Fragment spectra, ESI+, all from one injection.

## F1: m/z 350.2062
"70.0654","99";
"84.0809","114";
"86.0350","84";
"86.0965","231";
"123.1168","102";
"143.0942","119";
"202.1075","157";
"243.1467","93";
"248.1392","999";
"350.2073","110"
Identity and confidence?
Ion C18H28N3O4+, likely [M+H]+ of C18H27N3O4; structure open. tR 2.3 min.
Fragment ions: 350.2073: precursor; 248.1392: C13H18N3O2+; 202.1075: C9H16NO4+; 123.1168: C9H15+; 86.0965: C5H12N+; 84.0809: C5H10N+; 70.0654: C4H8N+
Structure candidates for C18H27N3O4 [M+H]+, most likely first: Leu-Ala-Phe, CC(C)CC(N)C(=O)NC(C)C(=O)NC(Cc1ccccc1)C(=O)O (0.11); Ile-Ala-Phe, CCC(C)C(N)C(=O)NC(C)C(=O)NC(Cc1ccccc1)C(=O)O (0.08); Ala-Ile-Phe, CCC(C)C(NC(=O)C(C)N)C(=O)NC(Cc1ccccc1)C(=O)O (0.03); not listed (0.78)

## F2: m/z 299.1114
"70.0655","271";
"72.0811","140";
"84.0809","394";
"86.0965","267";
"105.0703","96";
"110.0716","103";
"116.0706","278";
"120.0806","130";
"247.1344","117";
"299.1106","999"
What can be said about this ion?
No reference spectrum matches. No confident formula. Small ions: 120.0806 C8H10N+, 116.0706 C5H10NO2+, 105.0703 C8H9+, 86.0965 C5H12N+, 84.0809 C5H10N+, 72.0811 C4H10N+, 70.0655 C4H8N+. Often a marker: 120.0806 (phenylalanine immonium), 86.0965 (leucine or isoleucine immonium), 84.0809 (lysine or pipecolate immonium); isomers are possible. tR 2.3 min.

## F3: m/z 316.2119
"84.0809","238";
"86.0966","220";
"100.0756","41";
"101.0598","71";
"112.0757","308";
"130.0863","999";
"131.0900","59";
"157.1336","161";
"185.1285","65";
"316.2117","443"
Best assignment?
Tentative composition C16H30NO5+. tR 2.3 min.
Fragment ions: 316.2117: precursor; 130.0863: C6H12NO2+; 112.0757: C6H10NO+; 101.0598: C5H9O2+; 100.0756: C5H10NO+; 86.0966: C5H12N+; 84.0809: C5H10N+

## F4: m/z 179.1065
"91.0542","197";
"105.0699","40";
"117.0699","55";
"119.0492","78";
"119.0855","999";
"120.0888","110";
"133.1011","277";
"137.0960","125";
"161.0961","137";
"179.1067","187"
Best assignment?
Ion C11H15O2+, likely [M+H]+ of C11H14O2; structure open. tR 2.3 min.
Fragment ions: 179.1067: precursor; 161.0961: C11H13O+; 137.0960: C9H13O+; 133.1011: C10H13+; 119.0855: C9H11+; 119.0492: C8H7O+; 117.0699: C9H9+; 105.0699: C8H9+; 91.0542: C7H7+

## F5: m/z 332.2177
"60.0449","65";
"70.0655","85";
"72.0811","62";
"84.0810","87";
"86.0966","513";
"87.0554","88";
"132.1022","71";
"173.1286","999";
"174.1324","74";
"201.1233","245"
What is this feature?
[M+H]+ of C15H29N3O5; a weak lead is Ser-Ile-Leu, CCC(C)C(NC(=O)C(N)CO)C(=O)NC(CC(C)C)C(=O)O or something close to it. Class: Carboxylic acids and derivatives. tR 2.3 min.
Fragment ions: 201.1233: C9H17N2O3+; 173.1286: C8H17N2O2+; 132.1022: C6H14NO2+; 87.0554: C3H7N2O+; 86.0966: C5H12N+; 84.0810: C5H10N+; 72.0811: C4H10N+; 70.0655: C4H8N+; 60.0449: C2H6NO+
Structure candidates for C15H29N3O5 [M+H]+, most likely first: Ser-Ile-Ile, CCC(C)C(NC(=O)C(NC(=O)C(N)CO)C(C)CC)C(=O)O (0.16); Ser-Ile-Leu, CCC(C)C(NC(=O)C(N)CO)C(=O)NC(CC(C)C)C(=O)O (0.10); Ser-Leu-Leu, CC(C)CC(NC(=O)C(CC(C)C)NC(=O)C(N)CO)C(=O)O (0.04); Ser-Leu-Ile, CCC(C)C(NC(=O)C(CC(C)C)NC(=O)C(N)CO)C(=O)O (0.04); not listed (0.66)

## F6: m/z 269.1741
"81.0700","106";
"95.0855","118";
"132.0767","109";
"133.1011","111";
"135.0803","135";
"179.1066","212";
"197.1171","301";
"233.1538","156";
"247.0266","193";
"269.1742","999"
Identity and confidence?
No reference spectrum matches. No confident formula. Mass differences fit 2 H2O to 233.1538. Small ions: 133.1011 C10H13+, 95.0855 C7H11+, 81.0700 C6H9+. tR 2.2 min.

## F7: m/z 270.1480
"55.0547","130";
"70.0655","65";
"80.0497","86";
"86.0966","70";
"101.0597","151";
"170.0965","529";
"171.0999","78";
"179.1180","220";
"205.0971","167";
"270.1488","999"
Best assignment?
Tentative composition C17H20NO2+. A better scan would help confirm this. tR 2.3 min.
Fragment ions: 270.1488: precursor; 170.0965: C12H12N+; 101.0597: C5H9O2+; 86.0966: C5H12N+; 80.0497: C5H6N+; 70.0655: C4H8N+; 55.0547: C4H7+

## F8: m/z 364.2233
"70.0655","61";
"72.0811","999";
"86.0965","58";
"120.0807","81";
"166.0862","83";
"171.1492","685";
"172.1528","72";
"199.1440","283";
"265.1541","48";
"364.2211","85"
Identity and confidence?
[M+H]+ of C19H29N3O4; probably Val-Val-Phe, CC(C)C(N)C(=O)NC(C(=O)NC(Cc1ccccc1)C(=O)O)C(C)C or a near isomer. tR 2.3 min.
Fragment ions: 364.2211: precursor; 265.1541: C14H21N2O3+; 199.1440: C10H19N2O2+; 171.1492: C9H19N2O+; 166.0862: C9H12NO2+; 120.0807: C8H10N+; 86.0965: C5H12N+; 72.0811: C4H10N+; 70.0655: C4H8N+
Structure candidates for C19H29N3O4 [M+H]+, most likely first: Val-Val-Phe, CC(C)C(N)C(=O)NC(C(=O)NC(Cc1ccccc1)C(=O)O)C(C)C (0.75); not listed (0.25)

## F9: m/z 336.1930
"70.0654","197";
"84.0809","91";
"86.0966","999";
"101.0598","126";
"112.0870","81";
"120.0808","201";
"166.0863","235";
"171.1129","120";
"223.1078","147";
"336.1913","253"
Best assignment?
[M+H]+ of C17H25N3O4; a weak lead is Ile-Gly-Phe, CCC(C)C(N)C(=O)NCC(=O)NC(Cc1ccccc1)C(=O)O or something close to it. tR 2.3 min.
Fragment ions: 336.1913: precursor; 223.1078: C11H15N2O3+; 171.1129: C8H15N2O2+; 166.0863: C9H12NO2+; 120.0808: C8H10N+; 112.0870: C5H10N3+; 101.0598: C5H9O2+; 86.0966: C5H12N+; 84.0809: C5H10N+; 70.0654: C4H8N+
Structure candidates for C17H25N3O4 [M+H]+, most likely first: Ile-Gly-Phe, CCC(C)C(N)C(=O)NCC(=O)NC(Cc1ccccc1)C(=O)O (0.59); Leu-Gly-Phe, CC(C)CC(N)C(=O)NCC(=O)NC(Cc1ccccc1)C(=O)O (0.15); not listed (0.26)

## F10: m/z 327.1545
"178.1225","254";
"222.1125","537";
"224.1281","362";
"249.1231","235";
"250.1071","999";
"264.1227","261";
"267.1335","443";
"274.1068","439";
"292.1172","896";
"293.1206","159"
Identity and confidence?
Tentative composition C15H23N2O6+. tR 2.3 min.
Fragment ions: 292.1172: C15H18NO5+; 274.1068: C15H16NO4+; 267.1335: C13H19N2O4+; 264.1227: C14H18NO4+; 250.1071: C13H16NO4+; 249.1231: C13H17N2O3+; 224.1281: C12H18NO3+; 222.1125: C12H16NO3+; 178.1225: C11H16NO+

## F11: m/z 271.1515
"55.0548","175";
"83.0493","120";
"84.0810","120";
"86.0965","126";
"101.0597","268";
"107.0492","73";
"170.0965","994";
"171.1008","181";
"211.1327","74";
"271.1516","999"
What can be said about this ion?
Tentative composition C17H20NO2+. The selected precursor is its M+1 isotope peak. tR 2.3 min.

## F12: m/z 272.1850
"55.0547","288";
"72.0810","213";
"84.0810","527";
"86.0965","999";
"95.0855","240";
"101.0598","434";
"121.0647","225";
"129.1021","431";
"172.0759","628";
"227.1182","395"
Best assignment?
Tentative composition C14H26NO4+. A better scan would help confirm this. tR 2.3 min.
Fragment ions: 121.0647: C8H9O+; 101.0598: C5H9O2+; 95.0855: C7H11+; 86.0965: C5H12N+; 84.0810: C5H10N+; 72.0810: C4H10N+; 55.0547: C4H7+

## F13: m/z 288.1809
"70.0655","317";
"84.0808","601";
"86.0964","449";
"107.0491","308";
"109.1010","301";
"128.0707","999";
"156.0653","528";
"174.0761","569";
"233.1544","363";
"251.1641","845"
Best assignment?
Tentative composition C14H26NO5+. tR 2.3 min.
Fragment ions: 174.0761: C7H12NO4+; 156.0653: C7H10NO3+; 128.0707: C6H10NO2+; 109.1010: C8H13+; 107.0491: C7H7O+; 86.0964: C5H12N+; 84.0808: C5H10N+; 70.0655: C4H8N+

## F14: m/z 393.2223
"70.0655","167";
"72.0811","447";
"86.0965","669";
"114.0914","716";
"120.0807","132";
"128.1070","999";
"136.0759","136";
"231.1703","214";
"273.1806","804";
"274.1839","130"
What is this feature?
Ion C17H33N2O8+, likely [M+H]+ of C17H32N2O8; structure open. Class: Carboxylic acids and derivatives. tR 2.3 min.
Fragment ions: 273.1806: C13H25N2O4+; 231.1703: C11H23N2O3+; 136.0759: C8H10NO+; 128.1070: C7H14NO+; 120.0807: C8H10N+; 114.0914: C6H12NO+; 86.0965: C5H12N+; 72.0811: C4H10N+; 70.0655: C4H8N+

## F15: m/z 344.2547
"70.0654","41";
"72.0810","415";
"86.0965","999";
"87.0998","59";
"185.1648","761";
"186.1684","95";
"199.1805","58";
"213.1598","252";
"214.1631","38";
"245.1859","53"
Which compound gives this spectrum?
[M+H]+ of C17H33N3O4; a weak lead is Val-Leu-Ile, CCC(C)C(NC(=O)C(CC(C)C)NC(=O)C(N)C(C)C)C(=O)O or something close to it. Class: Polypeptides. tR 2.3 min.
Fragment ions: 245.1859: C12H25N2O3+; 213.1598: C11H21N2O2+; 199.1805: C11H23N2O+; 185.1648: C10H21N2O+; 86.0965: C5H12N+; 72.0810: C4H10N+; 70.0654: C4H8N+
Structure candidates for C17H33N3O4 [M+H]+, most likely first: Val-Ile-Ile, CCC(C)C(NC(=O)C(NC(=O)C(N)C(C)C)C(C)CC)C(=O)O (0.06); Val-Ile-Leu, CCC(C)C(NC(=O)C(N)C(C)C)C(=O)NC(CC(C)C)C(=O)O (0.04); Val-Leu-Ile, CCC(C)C(NC(=O)C(CC(C)C)NC(=O)C(N)C(C)C)C(=O)O (0.03); not listed (0.87)

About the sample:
Organism: Mus musculus
Acquired on: Q Exactive
Preparation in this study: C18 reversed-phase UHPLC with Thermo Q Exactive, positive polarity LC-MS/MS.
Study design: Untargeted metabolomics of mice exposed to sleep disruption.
Run details: method: C18 reversed-phase UHPLC, positive mode, Q Exactive; strain: C57BL/6N; treatment: sleep disruption (group not specified)
Project: ONR MouseStudy
